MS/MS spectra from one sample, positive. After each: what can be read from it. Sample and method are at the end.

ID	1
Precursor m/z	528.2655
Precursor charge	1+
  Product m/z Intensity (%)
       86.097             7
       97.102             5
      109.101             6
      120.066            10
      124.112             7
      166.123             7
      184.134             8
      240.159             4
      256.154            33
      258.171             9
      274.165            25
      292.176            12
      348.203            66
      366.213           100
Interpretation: Likely formula C22H41NO13 ([M+H]+, ion C22H42NO13+). RT = 2.0 min.
Peaks:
86.097 = C5H12N+
97.102 = C7H13+
109.101 = C8H13+
120.066 = C4H10NO3+
124.112 = C8H14N+
166.123 = C10H16NO+
184.134 = C10H18NO2+
240.159 = C13H22NO3+
256.154 = C13H22NO4+
258.171 = C13H24NO4+
274.165 = C13H24NO5+
292.176 = C13H26NO6+
348.203 = C16H30NO7+
366.213 = C16H32NO8+

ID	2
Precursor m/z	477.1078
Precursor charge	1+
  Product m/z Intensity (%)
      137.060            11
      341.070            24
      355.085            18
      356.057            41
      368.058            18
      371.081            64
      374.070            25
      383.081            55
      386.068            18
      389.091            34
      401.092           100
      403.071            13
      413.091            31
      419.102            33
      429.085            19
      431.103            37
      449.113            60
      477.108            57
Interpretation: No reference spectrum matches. Ranked ion formulas (unconfirmed): C28H17N2O6+, score 0.25. Mass differences fit CO to 449.113, CH2O2 to 431.103, CH2O2 + H2O to 413.091. RT = 2.1 min

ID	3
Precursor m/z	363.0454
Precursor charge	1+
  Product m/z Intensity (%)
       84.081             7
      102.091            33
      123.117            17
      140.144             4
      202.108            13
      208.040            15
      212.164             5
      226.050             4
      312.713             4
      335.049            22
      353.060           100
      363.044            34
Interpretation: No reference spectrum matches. No formula scored well. Low-mass fragments fit 123.117 C9H15+, 102.091 C5H12NO+, 84.081 C5H10N+. RT = 2.0 min

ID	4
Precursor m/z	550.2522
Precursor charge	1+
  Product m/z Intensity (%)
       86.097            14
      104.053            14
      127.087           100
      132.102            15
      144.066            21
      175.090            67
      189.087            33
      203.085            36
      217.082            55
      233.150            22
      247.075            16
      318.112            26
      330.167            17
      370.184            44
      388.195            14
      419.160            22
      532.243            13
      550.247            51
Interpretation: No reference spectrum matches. Ranked ion formulas (unconfirmed): C26H40N5O4S2+, score 0.12. Mass differences fit H2O to 532.243. Low-mass fragments fit 144.066 C6H10NO3+, 132.102 C6H14NO2+, 127.087 C6H11N2O+, 86.097 C5H12N+. RT = 2.1 min

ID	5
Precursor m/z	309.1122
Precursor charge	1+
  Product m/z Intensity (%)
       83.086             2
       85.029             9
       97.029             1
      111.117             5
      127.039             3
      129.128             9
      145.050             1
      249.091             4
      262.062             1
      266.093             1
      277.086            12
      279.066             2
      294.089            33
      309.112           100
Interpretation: Ion formula probably C19H17O4+. RT = 2.1 min.
Peaks:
85.029 = C4H5O2+
97.029 = C5H5O2+
127.039 = C6H7O3+
145.050 = C6H9O4+
249.091 = C17H13O2+
277.086 = C18H13O3+
279.066 = C17H11O4+
294.089 = C18H14O4+•
309.112 = C19H17O4+ (precursor)
Structure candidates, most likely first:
2-hydroxy-1,7,8-trimethoxypyrene, COc1cc2ccc3cc(O)c(OC)c4ccc(c1OC)c2c34 as [M+H]+, p=0.07
COc1cc(-c2cc(CO)cc3cc(OC)c(O)cc23)ccc1O as [M+H-H2O]+, p=0.03
other, p=0.90

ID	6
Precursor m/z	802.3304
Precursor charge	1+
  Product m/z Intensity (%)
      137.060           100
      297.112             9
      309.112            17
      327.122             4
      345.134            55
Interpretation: Ion formula probably C40H52NO16+. RT = 2.1 min.
Peaks:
137.060 = C8H9O2+
297.112 = C18H17O4+
309.112 = C19H17O4+
327.122 = C19H19O5+
345.134 = C19H21O6+
Structure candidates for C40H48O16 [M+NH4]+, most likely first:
COc1cc(C(O)C(CO)Oc2ccc(C(O)C(CO)Oc3ccc(C4Oc5c(OC)cc(C(O)C(O)CO)cc5C4CO)cc3OC)cc2OC)ccc1O (in silico), p=0.16
other, p=0.84

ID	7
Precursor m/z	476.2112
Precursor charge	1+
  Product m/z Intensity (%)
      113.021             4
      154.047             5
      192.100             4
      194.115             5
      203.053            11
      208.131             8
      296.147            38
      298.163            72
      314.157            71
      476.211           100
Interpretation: Likely formula C19H35NO11 ([M+Na]+, ion C19H35NNaO11+). RT = 2.1 min.
Peaks:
113.021 = C3H6NaO3+
154.047 = C5H9NNaO3+
192.100 = C9H15NNaO2+
194.115 = C9H17NNaO2+
203.053 = C6H12NaO6+
208.131 = C10H19NNaO2+
296.147 = C13H23NNaO5+
298.163 = C13H25NNaO5+
314.157 = C13H25NNaO6+
476.211 = C19H35NNaO11+ (precursor)

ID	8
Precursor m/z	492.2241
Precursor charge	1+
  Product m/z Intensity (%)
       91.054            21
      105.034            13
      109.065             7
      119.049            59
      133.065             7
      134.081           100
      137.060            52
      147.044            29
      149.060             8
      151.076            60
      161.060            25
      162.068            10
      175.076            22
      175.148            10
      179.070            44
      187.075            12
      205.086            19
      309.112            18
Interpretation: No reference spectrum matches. Ranked ion formulas (unconfirmed): C25H34NO9+, score 0.80. Top candidate: [M+NH4]+ of C25H30O9. If C25H34NO9+: assigned ions: 205.086 C12H13O3+, 187.075 C12H11O2+, 179.070 C10H11O3+, 175.148 C13H19+, 175.076 C11H11O2+, 161.060 C10H9O2+, 151.076 C9H11O2+, 149.060 C9H9O2+, 147.044 C9H7O2+, 137.060 C8H9O2+, 133.065 C9H9O+, 119.049 C8H7O+, 109.065 C7H9O+, 105.034 C7H5O+, 91.054 C7H7+. RT = 2.1 min

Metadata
Organism: Cucumis melo
Acquired on: Q Exactive
Treatment: Pseudomonas 1606 and 3610 together
Material: stem 1
Data set: bacterized plants
Repository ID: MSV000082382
